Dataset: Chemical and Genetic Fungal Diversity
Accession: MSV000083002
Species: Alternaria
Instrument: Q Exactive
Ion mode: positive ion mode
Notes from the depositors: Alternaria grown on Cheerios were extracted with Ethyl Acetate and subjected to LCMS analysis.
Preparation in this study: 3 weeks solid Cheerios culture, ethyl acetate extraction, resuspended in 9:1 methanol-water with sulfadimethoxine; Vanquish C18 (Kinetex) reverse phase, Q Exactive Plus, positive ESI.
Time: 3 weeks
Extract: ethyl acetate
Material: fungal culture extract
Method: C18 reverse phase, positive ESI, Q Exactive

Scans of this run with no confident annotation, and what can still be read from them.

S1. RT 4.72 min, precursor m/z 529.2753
strong (>30%): 345.166 [C18H26NaO5+] 471.234 [C25H36NaO7+ (loss of C3H6O)] 529.275 [C28H42NaO8+ precursor]
medium (5-30%): 403.208 [C21H32NaO6+] 472.237
weak (<5%): 151.072 [C7H12NaO2+] 153.048 163.072 243.065 [C14H11O4+] 273.074 346.169 421.163 494.080 512.141
Assignment: Likely formula C28H42O8 ([M+Na]+, ion C28H42NaO8+).

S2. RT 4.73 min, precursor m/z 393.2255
strong (>30%): 139.039 [C7H7O3+] 153.054 [C8H9O3+] 325.179 [C21H25O3+ (loss of CH8O3)] 336.001 337.006 343.189 [C21H27O4+ (loss of CH6O2)] 346.019 357.205 [C22H29O4+ (loss of 2 H2O)] 375.216 [C22H31O5+ (loss of H2O)] 393.226 [C22H33O6+ precursor]
medium (5-30%): 81.070 [C6H9+] 119.085 [C9H11+] 123.044 [C7H7O2+] 149.023 [C8H5O3+]
Assignment: Likely formula C22H32O6 ([M+H]+, ion C22H33O6+).
Possible structures for C22H32O6 [M+H]+ (probability): 0.15 Epoxyphomalin C, C=C1C(O)C(O)C2(CC3C(C)=CCC4C(C)(C(=O)O)CCCC34C)OC2C1O; 0.85 not listed

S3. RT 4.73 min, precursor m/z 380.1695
strong (>30%): 81.070 [C6H9+] 95.049 [C6H7O+] 95.085 [C7H11+] 107.085 [C8H11+] 109.101 [C8H13+] 119.085 [C9H11+] 123.044 [C7H7O2+] 153.054 [C8H9O3+] 154.049 [C7H8NO3+] 189.163 [C14H21+] 210.112 [C11H16NO3+] 257.080 362.102
medium (5-30%): 121.101 [C9H13+]
Assignment: Ion formula probably C19H26NO7+.

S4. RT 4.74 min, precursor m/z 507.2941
strong (>30%): 127.075 [C7H11O2+] 189.091 [C12H13O2+] 247.132 [C15H19O3+] 345.205 [C21H29O4+] 392.065 448.128
medium (5-30%): 81.070 [C6H9+] 161.096 [C11H13O+] 191.070 [C11H11O3+] 191.106 [C12H15O2+] 219.136 247.060 [C13H11O5+] 336.003 490.094
Assignment: The ion is C28H43O8+.

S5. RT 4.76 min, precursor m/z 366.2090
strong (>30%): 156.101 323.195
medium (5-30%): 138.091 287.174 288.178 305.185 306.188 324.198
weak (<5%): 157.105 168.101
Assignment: Fragments with one fitting formula: 156.101 C8H14NO2+, 138.091 C8H12NO+. Formula: undetermined. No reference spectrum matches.

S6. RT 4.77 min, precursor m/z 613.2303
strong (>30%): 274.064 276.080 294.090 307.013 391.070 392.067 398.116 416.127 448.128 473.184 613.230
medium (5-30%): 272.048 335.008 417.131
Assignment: Tentative formulas, best first: C30H37N4O8S+ (score 0.09, explains 100%). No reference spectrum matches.

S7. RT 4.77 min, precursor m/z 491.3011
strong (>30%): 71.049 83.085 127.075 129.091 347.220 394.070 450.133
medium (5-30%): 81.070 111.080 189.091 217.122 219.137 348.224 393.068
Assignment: Fragments with one fitting formula: 129.091 C7H13O2+, 127.075 C7H11O2+, 111.080 C7H11O+, 83.085 C6H11+, 81.070 C6H9+, 71.049 C4H7O+. Formula: undetermined. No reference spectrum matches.

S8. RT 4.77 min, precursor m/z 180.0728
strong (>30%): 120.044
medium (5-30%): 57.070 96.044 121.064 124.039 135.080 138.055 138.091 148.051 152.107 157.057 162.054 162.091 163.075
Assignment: Fragments with one fitting formula: 96.044 C5H6NO+, 57.070 C4H9+. Formula: undetermined. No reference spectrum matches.

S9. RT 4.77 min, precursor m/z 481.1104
strong (>30%): 235.059 [C12H11O5+] 463.101 [C25H19O9+ (loss of H2O)]
medium (5-30%): 151.039 [C8H7O3+] 217.049 [C12H9O4+] 236.063 257.044 [C14H9O5+] 272.092 402.133 417.095 [C24H17O7+ (loss of CH2O2 + H2O)] 435.106 [C24H19O8+ (loss of CH2O2)] 445.092 [C25H17O8+ (loss of 2 H2O)] 481.114 [C25H21O10+ precursor]
weak (<5%): 146.060 194.117
Assignment: Likely formula C25H20O10 ([M+H]+, ion C25H21O10+).

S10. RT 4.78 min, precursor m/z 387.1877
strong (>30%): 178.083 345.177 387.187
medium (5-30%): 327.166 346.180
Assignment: Precursor loses C2H2O to 345.177, C2H4O2 to 327.166. Tentative formulas, best first: C19H28N2NaO5+ (score 0.09, explains 76%). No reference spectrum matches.

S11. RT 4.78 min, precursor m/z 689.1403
strong (>30%): 283.059 568.104 [C31H22NO8S+]
medium (5-30%): 255.065 257.080 284.063 358.091 [C18H16NO7+] 525.086 537.141 569.108 570.119 [C31H24NO8S+] 586.114 [C31H24NO9S+] 671.131 [C34H27N2O11S+ (loss of H2O)] 689.140 [C34H29N2O12S+ precursor]
weak (<5%): 536.133 [C31H22NO8+]
Assignment: Ion formula probably C34H29N2O12S+.

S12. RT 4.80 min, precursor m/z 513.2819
strong (>30%): 513.281 [C28H42NaO7+ precursor]
medium (5-30%): 245.080 [C14H13O4+] 387.213 [C21H32NaO5+]
weak (<5%): 95.085 [C7H11+] 198.112 259.093 [C13H16NaO4+] 273.075 [C15H13O5+] 295.059 295.205 [C21H27O+] 317.136 [C16H22NaO5+] 388.217 439.033 467.108 495.107
Assignment: Likely formula C28H42O7 ([M+Na]+, ion C28H42NaO7+). This scan alone may not settle the call.

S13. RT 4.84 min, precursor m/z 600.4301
strong (>30%): 100.112 [C6H14N+] 212.127 [C11H18NO3+] 452.310 [C24H42N3O5+]
medium (5-30%): 70.065 [C4H8N+] 184.133 [C10H18NO2+] 259.059 [C14H11O5+] 378.049 392.076 434.112 453.314 460.208 465.259 557.306
weak (<5%): 273.074 [C15H13O5+]
Assignment: Likely formula C30H54N4O7 ([M+NH4]+, ion C30H58N5O7+).

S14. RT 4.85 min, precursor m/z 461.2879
strong (>30%): 85.065 [C5H9O+] 376.047 407.256 [C27H35O3+ (loss of 3 H2O)] 425.267 [C27H37O4+ (loss of 2 H2O)] 443.278 [C27H39O5+ (loss of H2O)] 461.289 [C27H41O6+ precursor]
medium (5-30%): 113.059 [C6H9O2+] 265.158 283.169 [C19H23O2+] 311.200 [C21H27O2+] 337.215 358.037 389.246 [C27H33O2+ (loss of H8O4)] 426.270
Assignment: Likely formula C27H40O6 ([M+H]+, ion C27H41O6+).

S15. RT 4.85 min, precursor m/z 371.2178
strong (>30%): 371.218 [C21H32NaO4+ precursor]
medium (5-30%): 163.036 [C7H8NaO3+] 231.171 [C14H24NaO+] 353.037
weak (<5%): 81.070 [C6H9+] 93.070 [C7H9+] 95.085 [C7H11+] 109.101 [C8H13+] 129.054 [C6H9O3+] 147.065 [C6H11O4+] 167.106 [C10H15O2+] 232.175 315.064 354.133
Assignment: Likely formula C21H32O4 ([M+Na]+, ion C21H32NaO4+).
Possible structures for C21H32O4 [M+Na]+ (probability): 0.04 ACTG toxin B, CC(C)=CCC=C(C)C1CCC(C)(O)C1CC1=C(O)CCC(O)C1=O; 0.04 CC(C)=CCCC(C)C1(O)CCC2(C)OC3=C(CC21)C(=O)C(O)CC3; 0.04 Tricycloalternarene I, CC(C)=CCCC(C)(O)C1CCC2(C)OC3=C(CC12)C(=O)C(O)CC3; 0.88 not listed
